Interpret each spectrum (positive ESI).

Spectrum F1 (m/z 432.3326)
moz 253.1801; height 262
moz 239.1643; height 118
moz 221.1540; height 999; id C14H21O2+
moz 203.1435; height 57; id C14H19O+
moz 193.1590; height 233; id C13H21O+
moz 177.1276; height 97; id C12H17O+
moz 175.1485; height 53; id C13H19+
moz 141.0913; height 89; id C8H13O2+
moz 137.0600; height 59; id C8H9O2+
moz 129.0549; height 113; id C6H9O3+
moz 113.0962; height 96; id C7H13O+
moz 99.0806; height 59; id C6H11O+
moz 95.0857; height 82; id C7H11+
moz 81.0702; height 68; id C6H9+
ID: Tentative composition C23H46NO6+. This ion alone may not settle the call. Estimated probability 0.81. Observed at 10.9 min.

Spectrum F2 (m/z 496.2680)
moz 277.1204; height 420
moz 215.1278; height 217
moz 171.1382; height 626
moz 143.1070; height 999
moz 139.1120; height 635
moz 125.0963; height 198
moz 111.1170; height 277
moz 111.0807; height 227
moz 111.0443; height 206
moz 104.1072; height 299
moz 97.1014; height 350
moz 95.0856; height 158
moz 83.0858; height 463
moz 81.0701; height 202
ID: Tentative formulas, best first: C22H43NO9P+ (score 0.80, explains 100%). Top candidate: [M+H]+ of C22H42NO9P. Under C22H43NO9P+: main product ions: 277.1204 C12H22O5P+, 215.1278 C11H19O4+, 171.1382 C10H19O2+, 143.1070 C8H15O2+, 139.1120 C9H15O+, 125.0963 C8H13O+, 111.1170 C8H15+, 111.0807 C7H11O+, 111.0443 C6H7O2+, 104.1072 C5H14NO+, 97.1014 C7H13+, 95.0856 C7H11+, 83.0858 C6H11+, 81.0701 C6H9+. Observed at 10.7 min.

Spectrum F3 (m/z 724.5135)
moz 327.2530; height 182; id C19H35O4+
moz 309.2424; height 999; id C19H33O3+
moz 295.2267; height 524; id C18H31O3+
moz 291.2317; height 122; id C19H31O2+
moz 277.2162; height 892; id C18H29O2+
moz 217.1435; height 141; id C11H21O4+
moz 165.1276; height 182; id C11H17O+
moz 149.0961; height 111; id C10H13O+
moz 147.1173; height 134; id C11H15+
moz 139.1121; height 117; id C9H15O+
moz 121.1013; height 156; id C9H13+
moz 113.0961; height 266; id C7H13O+
moz 95.0856; height 147; id C7H11+
moz 81.0702; height 112; id C6H9+
ID: Tentative composition C37H75NO10P+. Estimated probability 0.51. Observed at 11.3 min.

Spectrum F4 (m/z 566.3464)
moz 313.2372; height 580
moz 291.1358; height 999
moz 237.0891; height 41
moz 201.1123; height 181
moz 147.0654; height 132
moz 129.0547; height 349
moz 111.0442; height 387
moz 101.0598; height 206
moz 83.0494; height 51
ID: Tentative formulas, best first: C27H53NO9P+ (score 0.74, explains 100%); C32H49NNaO6+ (score 0.13, explains 100%). Top candidate: [M+H]+ of C27H52NO9P. Under C27H53NO9P+: peaks explained: 313.2372 C18H33O4+, 291.1358 C13H24O5P+, 237.0891 C9H18O5P+, 201.1123 C10H17O4+, 147.0654 C6H11O4+, 129.0547 C6H9O3+, 111.0442 C6H7O2+, 101.0598 C5H9O2+, 83.0494 C5H7O+. Observed at 11.2 min.

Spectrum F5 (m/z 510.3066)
moz 215.1282; height 999; id C11H19O4+
moz 161.0813; height 79; id C7H13O4+
moz 149.0236; height 634; id C8H5O3+
moz 143.0706; height 104; id C7H11O3+
moz 133.0861; height 59
moz 129.0548; height 62; id C6H9O3+
moz 117.0548; height 223; id C5H9O3+
moz 115.0756; height 74; id C6H11O2+
moz 111.0443; height 164; id C6H7O2+
moz 103.0391; height 251; id C4H7O3+
moz 101.0600; height 47; id C5H9O2+
moz 89.0599; height 105
ID: Tentative composition C27H44NO8+. Estimated probability 0.54. Observed at 11.0 min.

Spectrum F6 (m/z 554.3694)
moz 522.3431; height 999; id C29H48NO7+ loss of CH4O
moz 418.9964; height 136
moz 371.0642; height 178
moz 316.1768; height 156; id C15H26NO6+
moz 276.2323; height 198; id C18H30NO+
moz 177.1128; height 138
moz 133.1013; height 151; id C10H13+
moz 133.0862; height 468
moz 117.0546; height 175; id C5H9O3+
moz 95.0858; height 264; id C7H11+
moz 93.0701; height 145; id C7H9+
moz 89.0599; height 648
moz 85.1015; height 217; id C6H13+
moz 81.0701; height 165; id C6H9+
ID: Likely formula C30H51NO8 ([M+H]+, ion C30H52NO8+). Class: Peptidomimetics. This scan alone may not settle the call. Estimated probability 0.83. Observed at 11.4 min.

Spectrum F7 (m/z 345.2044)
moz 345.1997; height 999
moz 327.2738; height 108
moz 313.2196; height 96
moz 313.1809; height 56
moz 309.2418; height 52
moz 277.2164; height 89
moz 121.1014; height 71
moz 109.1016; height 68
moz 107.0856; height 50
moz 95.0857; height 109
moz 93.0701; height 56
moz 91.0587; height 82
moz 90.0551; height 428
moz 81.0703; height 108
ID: Small ions: 121.1014 C9H13+, 109.1016 C8H13+, 107.0856 C8H11+, 95.0857 C7H11+, 93.0701 C7H9+, 90.0551 C3H8NO2+, 81.0703 C6H9+. Observed at 10.8 min.

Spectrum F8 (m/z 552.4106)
moz 277.2161; height 56; id C18H29O2+
moz 159.0654; height 999; id C7H11O4+
moz 115.0391; height 117; id C5H7O3+
moz 99.0441; height 216; id C5H7O2+
moz 89.0598; height 70; id C4H9O2+
moz 85.1014; height 66; id C6H13+
ID: Likely formula C28H54O9 ([M+NH4]+, ion C28H58NO9+). Class: Carboxylic acids and derivatives. Estimated probability 0.89. Observed at 11.3 min.
Candidates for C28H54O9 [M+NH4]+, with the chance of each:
  CCCCCCCCCCCCCOCCOCCOCCOCCOCCOC(=O)CCC(=O)OC (in silico): 14%
  CCCCCCCCCCCCCOCCOCCOCCOCCOCCOC(=O)CCCC(=O)O (in silico): 3%
  something else: 83%

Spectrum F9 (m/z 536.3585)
moz 341.2329; height 167; id C19H33O5+
moz 323.2224; height 213; id C19H31O4+
moz 305.2110; height 455; id C19H29O3+
moz 291.1957; height 999; id C18H27O3+
moz 273.1860; height 220; id C18H25O2+
moz 251.1640; height 196; id C15H23O3+
moz 219.1382; height 171; id C14H19O2+
moz 161.0963; height 408; id C11H13O+
moz 123.0807; height 462; id C8H11O+
moz 109.0650; height 227; id C7H9O+
moz 95.0857; height 191; id C7H11+
moz 95.0494; height 165; id C6H7O+
moz 93.0701; height 189; id C7H9+
moz 81.0703; height 171; id C6H9+
ID: Likely formula C30H46O7 ([M+NH4]+, ion C30H50NO7+). Estimated probability 0.85. Observed at 10.9 min.

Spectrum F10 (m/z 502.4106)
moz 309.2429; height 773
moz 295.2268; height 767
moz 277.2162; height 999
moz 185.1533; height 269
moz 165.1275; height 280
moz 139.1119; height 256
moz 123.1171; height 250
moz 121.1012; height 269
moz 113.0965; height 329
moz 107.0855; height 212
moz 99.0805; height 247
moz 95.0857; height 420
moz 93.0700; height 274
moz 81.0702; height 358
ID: Tentative formulas, best first: C28H56NO6+ (score 0.33, explains 75%). Small ions: 165.1275 C11H17O+, 139.1119 C9H15O+, 123.1171 C9H15+, 121.1012 C9H13+, 113.0965 C7H13O+, 107.0855 C8H11+, 99.0805 C6H11O+, 95.0857 C7H11+, 93.0700 C7H9+, 81.0702 C6H9+. Observed at 11.4 min.

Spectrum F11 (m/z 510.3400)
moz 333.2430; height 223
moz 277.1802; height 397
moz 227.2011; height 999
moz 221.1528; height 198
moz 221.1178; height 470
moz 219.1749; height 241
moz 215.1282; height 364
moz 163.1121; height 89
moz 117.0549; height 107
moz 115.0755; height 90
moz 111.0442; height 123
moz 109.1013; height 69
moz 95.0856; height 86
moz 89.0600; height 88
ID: Small ions: 163.1121 C11H15O+, 117.0549 C5H9O3+, 115.0755 C6H11O2+, 111.0442 C6H7O2+, 109.1013 C8H13+, 95.0856 C7H11+, 89.0600 C4H9O2+. Observed at 10.9 min.

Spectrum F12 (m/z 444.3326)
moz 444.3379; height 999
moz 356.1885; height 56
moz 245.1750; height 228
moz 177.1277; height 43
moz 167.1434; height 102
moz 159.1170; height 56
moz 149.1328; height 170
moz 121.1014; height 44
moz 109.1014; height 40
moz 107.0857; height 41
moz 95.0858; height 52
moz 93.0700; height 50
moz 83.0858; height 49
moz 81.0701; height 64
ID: Tentative formulas, best first: C24H46NO6+ (score 0.75, explains 91%). Under C24H46NO6+: assigned ions: 245.1750 C13H25O4+, 177.1277 C12H17O+, 167.1434 C11H19O+, 159.1170 C12H15+, 149.1328 C11H17+, 121.1014 C9H13+, 109.1014 C8H13+, 107.0857 C8H11+, 95.0858 C7H11+, 93.0700 C7H9+, 83.0858 C6H11+, 81.0701 C6H9+. Observed at 10.8 min.

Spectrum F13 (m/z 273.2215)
moz 273.2213; height 448; id C19H29O+ (precursor)
moz 217.1592; height 999; id C15H21O+ loss of C4H8
moz 161.0964; height 43; id C11H13O+
moz 161.0812; height 121
moz 143.0705; height 73
moz 129.0549; height 50
moz 115.0755; height 66
moz 111.0443; height 89
ID: The ion is C19H29O+. This scan alone may not settle the call. Estimated probability 0.97. Observed at 11.0 min.

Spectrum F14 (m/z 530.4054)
moz 341.2324; height 262; id C19H33O5+
moz 323.2222; height 660
moz 305.2108; height 936
moz 291.1956; height 999; id C18H27O3+
moz 273.1860; height 354; id C18H25O2+
moz 251.1637; height 226; id C15H23O3+
moz 177.1276; height 228; id C12H17O+
moz 149.0963; height 168; id C10H13O+
moz 123.0805; height 527; id C8H11O+
moz 121.1011; height 184; id C9H13+
moz 109.0649; height 502; id C7H9O+
moz 95.0855; height 163; id C7H11+
moz 85.1013; height 441; id C6H13+
moz 81.0702; height 288; id C6H9+
ID: Tentative composition C29H56NO7+. Estimated probability 0.56. Observed at 11.3 min.

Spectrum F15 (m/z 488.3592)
moz 311.2579; height 999; id C19H35O3+
moz 279.2318; height 762; id C18H31O2+
moz 261.2214; height 247; id C18H29O+
moz 243.2110; height 127; id C18H27+
moz 171.1382; height 89; id C10H19O2+
moz 149.1327; height 85; id C11H17+
moz 137.1326; height 81; id C10H17+
moz 135.1169; height 151; id C10H15+
moz 123.1169; height 97; id C9H15+
moz 121.1013; height 108; id C9H13+
moz 109.1013; height 186; id C8H13+
moz 107.0856; height 90; id C8H11+
moz 95.0856; height 262; id C7H11+
moz 81.0701; height 221; id C6H9+
ID: Tentative composition C26H50NO7+. This scan alone may not settle the call. Estimated probability 0.69. Observed at 11.0 min.
Candidates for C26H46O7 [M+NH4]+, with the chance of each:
  CC(C)(C)CC(C)(C)c1ccc(OCCOCCOCCOCCOCCOCCO)cc1: 13%
  CCCCCCCCc1ccc(OCCOCCOCCOCCOCCOCCO)cc1: 4%
  something else: 83%

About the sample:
Source given for the study: environmental samples
MS platform: Q Exactive
Study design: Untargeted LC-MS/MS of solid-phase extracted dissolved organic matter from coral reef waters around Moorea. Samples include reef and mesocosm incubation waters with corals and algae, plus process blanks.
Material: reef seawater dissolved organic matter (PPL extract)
Extract: solid-phase extraction (PPL)
Setting: coral reef, Moorea
Title: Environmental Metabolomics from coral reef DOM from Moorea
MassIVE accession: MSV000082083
